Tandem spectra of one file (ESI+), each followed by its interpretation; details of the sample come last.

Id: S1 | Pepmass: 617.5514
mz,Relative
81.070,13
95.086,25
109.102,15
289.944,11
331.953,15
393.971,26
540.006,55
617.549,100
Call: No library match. Formula: undetermined. Small ions: 109.102 C8H13+, 95.086 C7H11+, 81.070 C6H9+. Retention time: 23.4 min.

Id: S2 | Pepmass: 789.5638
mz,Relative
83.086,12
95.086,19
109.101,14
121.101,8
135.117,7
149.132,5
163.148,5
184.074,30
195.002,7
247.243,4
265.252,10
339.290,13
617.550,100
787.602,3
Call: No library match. Formula: undetermined. Small ions: 135.117 C10H15+, 121.101 C9H13+, 109.101 C8H13+, 95.086 C7H11+, 83.086 C6H11+. Retention time: 23.4 min.

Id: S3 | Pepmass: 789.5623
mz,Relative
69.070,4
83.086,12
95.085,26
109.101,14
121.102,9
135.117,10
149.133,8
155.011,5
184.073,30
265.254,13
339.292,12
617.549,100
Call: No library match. Formula: undetermined. Small ions: 149.133 C11H17+, 135.117 C10H15+, 109.101 C8H13+, 95.085 C7H11+, 83.086 C6H11+. Retention time: 23.4 min.

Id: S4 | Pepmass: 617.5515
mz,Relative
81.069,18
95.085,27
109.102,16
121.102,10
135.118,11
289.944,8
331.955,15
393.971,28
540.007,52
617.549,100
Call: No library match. Formula: undetermined. Small ions: 121.102 C9H13+, 109.102 C8H13+, 95.085 C7H11+, 81.069 C6H9+. Retention time: 23.4 min.

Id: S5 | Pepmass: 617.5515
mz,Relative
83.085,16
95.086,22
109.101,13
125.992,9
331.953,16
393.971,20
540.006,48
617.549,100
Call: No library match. Formula: undetermined. Small ions: 109.101 C8H13+, 95.086 C7H11+, 83.085 C6H11+. Retention time: 23.7 min.

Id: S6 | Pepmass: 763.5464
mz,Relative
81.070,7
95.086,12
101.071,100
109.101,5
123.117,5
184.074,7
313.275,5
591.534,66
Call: Tentative composition C41H80O10P+. This scan alone may not settle the call. Retention time: 23.3 min.

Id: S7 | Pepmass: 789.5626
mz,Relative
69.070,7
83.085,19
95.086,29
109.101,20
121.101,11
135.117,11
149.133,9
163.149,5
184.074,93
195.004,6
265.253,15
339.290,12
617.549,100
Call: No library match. Formula: undetermined. Small ions: 135.117 C10H15+, 121.101 C9H13+, 109.101 C8H13+, 95.086 C7H11+, 83.085 C6H11+, 69.070 C5H9+. Retention time: 23.9 min.

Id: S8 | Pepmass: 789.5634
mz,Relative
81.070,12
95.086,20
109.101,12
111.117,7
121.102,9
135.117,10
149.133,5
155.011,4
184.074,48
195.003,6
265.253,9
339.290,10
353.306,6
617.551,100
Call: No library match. Formula: undetermined. Small ions: 135.117 C10H15+, 121.102 C9H13+, 111.117 C8H15+, 109.101 C8H13+, 95.086 C7H11+, 81.070 C6H9+. Retention time: 23.6 min.

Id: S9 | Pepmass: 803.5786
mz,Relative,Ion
95.086,16,C7H11+
109.101,14,C8H13+
135.117,9,C10H15+
163.147,5,C12H19+
353.306,21,C22H41O3+
631.565,100,C41H75O4+
Call: Tentative composition C44H84O10P+. Retention time: 23.5 min.

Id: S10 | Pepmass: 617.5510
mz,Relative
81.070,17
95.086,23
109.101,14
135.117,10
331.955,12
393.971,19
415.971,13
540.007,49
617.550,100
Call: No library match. Formula: undetermined. Small ions: 135.117 C10H15+, 109.101 C8H13+, 95.086 C7H11+, 81.070 C6H9+. Retention time: 23.7 min.

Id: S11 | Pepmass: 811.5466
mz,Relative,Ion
95.085,4,
195.003,100,C3H9NaO6P+
197.081,12,C10H13O4+
811.546,42,C43H81NaO10P+ (precursor)
Call: Tentative composition C43H81NaO10P+. Retention time: 23.7 min.

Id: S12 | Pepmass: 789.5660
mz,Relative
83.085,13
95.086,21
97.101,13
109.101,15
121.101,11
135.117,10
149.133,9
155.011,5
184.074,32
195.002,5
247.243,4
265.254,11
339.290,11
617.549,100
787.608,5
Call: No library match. Formula: undetermined. Small ions: 135.117 C10H15+, 121.101 C9H13+, 109.101 C8H13+, 97.101 C7H13+, 95.086 C7H11+, 83.085 C6H11+. Retention time: 23.4 min.

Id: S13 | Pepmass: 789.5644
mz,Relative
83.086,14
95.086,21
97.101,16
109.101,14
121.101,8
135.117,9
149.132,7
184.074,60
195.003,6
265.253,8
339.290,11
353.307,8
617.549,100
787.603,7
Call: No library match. Formula: undetermined. Small ions: 149.132 C11H17+, 135.117 C10H15+, 121.101 C9H13+, 109.101 C8H13+, 97.101 C7H13+, 95.086 C7H11+, 83.086 C6H11+. Retention time: 23.6 min.

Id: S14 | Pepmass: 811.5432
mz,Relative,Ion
109.102,6,
135.117,5,C10H15+
195.003,100,C3H9NaO6P+
197.081,22,C10H13O4+
811.545,42,C43H81NaO10P+ (precursor)
Call: Tentative composition C43H81NaO10P+. Retention time: 23.4 min.

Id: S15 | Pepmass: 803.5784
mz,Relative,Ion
95.086,19,C7H11+
109.101,17,C8H13+
121.101,11,C9H13+
135.117,9,C10H15+
149.133,5,C11H17+
184.074,6,
353.306,21,C22H41O3+
631.565,100,C41H75O4+
Call: Tentative composition C44H84O10P+. Retention time: 23.5 min.

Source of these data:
Source: Halomonas
Instrument: impact II
Study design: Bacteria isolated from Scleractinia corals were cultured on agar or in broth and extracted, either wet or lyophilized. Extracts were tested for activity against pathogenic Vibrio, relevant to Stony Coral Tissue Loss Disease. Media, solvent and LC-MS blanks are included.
Medium: agar
Extract: Lyophilized
Strain: Cn-5-12
Data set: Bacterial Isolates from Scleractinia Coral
